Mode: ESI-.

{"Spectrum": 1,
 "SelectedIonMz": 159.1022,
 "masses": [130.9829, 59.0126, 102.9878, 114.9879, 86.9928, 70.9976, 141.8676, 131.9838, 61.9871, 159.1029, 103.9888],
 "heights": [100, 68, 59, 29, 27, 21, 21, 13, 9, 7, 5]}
Ion formula probably C8H15O3-. Much of the strong signal is not assigned to this ion. The spectrum may be mixed. Retention time: 3.7 min. Energy setting: 30.

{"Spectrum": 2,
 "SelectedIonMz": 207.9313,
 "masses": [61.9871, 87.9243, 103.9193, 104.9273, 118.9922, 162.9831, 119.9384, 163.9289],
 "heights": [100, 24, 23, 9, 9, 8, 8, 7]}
Reads as inorganic or metal-containing ion. (p = 0.80) The spectrum may be mixed. Retention time: 3.5 min. Energy setting: 30.

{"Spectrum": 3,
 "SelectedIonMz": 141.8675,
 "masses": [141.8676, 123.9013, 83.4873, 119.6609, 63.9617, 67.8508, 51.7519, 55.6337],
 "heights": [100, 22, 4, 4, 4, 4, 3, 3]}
Reads as inorganic or metal-containing ion. A better scan would help confirm this. (p = 0.78). Retention time: 3.7 min. Energy setting: 30.

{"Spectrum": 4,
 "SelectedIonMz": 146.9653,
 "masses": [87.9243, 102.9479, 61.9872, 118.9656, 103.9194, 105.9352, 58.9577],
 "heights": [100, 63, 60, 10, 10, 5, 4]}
Reads as inorganic or metal-containing ion. (p = 0.80) The spectrum may be mixed. Retention time: 3.5 min. Energy setting: 30.

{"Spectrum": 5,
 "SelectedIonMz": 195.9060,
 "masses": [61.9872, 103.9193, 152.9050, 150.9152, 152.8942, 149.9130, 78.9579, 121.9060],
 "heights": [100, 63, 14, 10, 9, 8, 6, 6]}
Reads as inorganic or metal-containing ion. (p = 0.80) The spectrum may be mixed. Retention time: 3.5 min. Energy setting: 30.

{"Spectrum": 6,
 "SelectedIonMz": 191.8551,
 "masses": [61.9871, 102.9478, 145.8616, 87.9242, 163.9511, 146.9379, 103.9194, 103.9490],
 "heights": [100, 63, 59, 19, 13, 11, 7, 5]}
Reads as inorganic or metal-containing ion. (p = 0.80) The spectrum may be mixed. Retention time: 3.4 min. Energy setting: 30.

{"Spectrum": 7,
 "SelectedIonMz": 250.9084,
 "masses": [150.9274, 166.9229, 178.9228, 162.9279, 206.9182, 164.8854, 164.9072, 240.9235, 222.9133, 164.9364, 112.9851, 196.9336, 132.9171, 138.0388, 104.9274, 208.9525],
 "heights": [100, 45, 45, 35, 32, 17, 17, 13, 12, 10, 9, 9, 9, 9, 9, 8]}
Reads as inorganic or metal-containing ion. (p = 0.80). Retention time: 3.7 min. Energy setting: 30.

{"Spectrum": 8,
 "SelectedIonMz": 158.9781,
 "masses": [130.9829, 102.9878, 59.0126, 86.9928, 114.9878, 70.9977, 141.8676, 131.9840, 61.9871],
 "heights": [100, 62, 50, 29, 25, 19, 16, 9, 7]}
Likely magnesium adduct ion: MgC3H3O6-. A better scan would help confirm this. (p = 0.84). Retention time: 3.7 min. Energy setting: 30.

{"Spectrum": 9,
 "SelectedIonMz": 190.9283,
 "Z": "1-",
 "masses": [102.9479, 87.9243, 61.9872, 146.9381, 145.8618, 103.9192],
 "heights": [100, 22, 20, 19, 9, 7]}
Reads as inorganic or metal-containing ion. (p = 0.80). Retention time: 3.6 min. Energy setting: 30.

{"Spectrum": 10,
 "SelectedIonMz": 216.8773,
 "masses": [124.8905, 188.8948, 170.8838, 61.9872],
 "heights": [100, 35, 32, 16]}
Reads as inorganic or metal-containing ion. (p = 0.80). Retention time: 3.7 min. Energy setting: 30.

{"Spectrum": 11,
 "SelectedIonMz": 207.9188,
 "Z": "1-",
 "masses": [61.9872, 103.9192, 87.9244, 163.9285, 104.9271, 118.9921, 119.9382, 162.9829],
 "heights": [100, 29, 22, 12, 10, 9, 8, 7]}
Reads as inorganic or metal-containing ion. (p = 0.80). Retention time: 3.4 min. Energy setting: 30.

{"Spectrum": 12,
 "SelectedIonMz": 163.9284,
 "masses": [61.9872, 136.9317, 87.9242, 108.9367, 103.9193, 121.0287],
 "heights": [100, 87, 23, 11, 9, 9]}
Reads as inorganic or metal-containing ion. (p = 0.80). Retention time: 3.7 min. Energy setting: 30.

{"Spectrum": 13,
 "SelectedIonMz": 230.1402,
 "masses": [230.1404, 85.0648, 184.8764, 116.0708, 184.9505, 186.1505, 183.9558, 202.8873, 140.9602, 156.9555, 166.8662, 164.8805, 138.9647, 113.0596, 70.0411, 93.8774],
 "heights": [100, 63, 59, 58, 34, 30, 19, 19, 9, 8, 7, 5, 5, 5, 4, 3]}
Ion formula probably C11H20NO4-. Retention time: 3.7 min. Energy setting: 30.

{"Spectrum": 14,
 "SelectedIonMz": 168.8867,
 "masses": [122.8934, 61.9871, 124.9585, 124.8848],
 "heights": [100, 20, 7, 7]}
Reads as inorganic or metal-containing ion. (p = 0.80). Retention time: 3.7 min. Energy setting: 30.

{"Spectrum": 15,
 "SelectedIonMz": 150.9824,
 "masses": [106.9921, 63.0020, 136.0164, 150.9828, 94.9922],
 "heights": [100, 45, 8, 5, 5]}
Ion formula probably C2H3N2O4S-. (p = 0.64). Retention time: 3.4 min. Energy setting: 30.

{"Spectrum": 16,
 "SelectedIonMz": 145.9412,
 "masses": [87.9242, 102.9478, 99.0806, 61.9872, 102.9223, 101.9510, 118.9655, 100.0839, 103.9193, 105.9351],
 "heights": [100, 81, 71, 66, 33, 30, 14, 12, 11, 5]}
Reads as inorganic or metal-containing ion. (p = 0.80). Retention time: 3.4 min. Energy setting: 30.

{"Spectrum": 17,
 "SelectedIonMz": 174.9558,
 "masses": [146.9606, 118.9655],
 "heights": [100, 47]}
Reads as inorganic or metal-containing ion. (p = 0.80). Retention time: 3.7 min. Energy setting: 30.

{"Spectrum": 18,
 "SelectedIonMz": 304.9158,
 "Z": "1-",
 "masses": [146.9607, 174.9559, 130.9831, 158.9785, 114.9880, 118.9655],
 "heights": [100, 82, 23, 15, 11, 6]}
Reads as inorganic or metal-containing ion. (p = 0.80). Retention time: 3.7 min. Energy setting: 30.

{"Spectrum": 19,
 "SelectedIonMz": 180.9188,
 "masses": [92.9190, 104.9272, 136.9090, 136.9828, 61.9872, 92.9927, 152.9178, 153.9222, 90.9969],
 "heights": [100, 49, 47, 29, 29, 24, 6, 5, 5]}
Reads as inorganic or metal-containing ion. (p = 0.80) The spectrum may be mixed. Retention time: 3.5 min. Energy setting: 30.

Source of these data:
Source: Homo sapiens
MS platform: Thermo Q Exactive Orbitrap
Sample: material: cultured cells; strain: T24 bladder cancer cell line; time: 24 h; method: negative mode, reversed phase; chromatography: Reversed phase; Acquity UPLC HSS T3 (150 x 2.1mm,1.8um); sample source: T24 cells
Dataset: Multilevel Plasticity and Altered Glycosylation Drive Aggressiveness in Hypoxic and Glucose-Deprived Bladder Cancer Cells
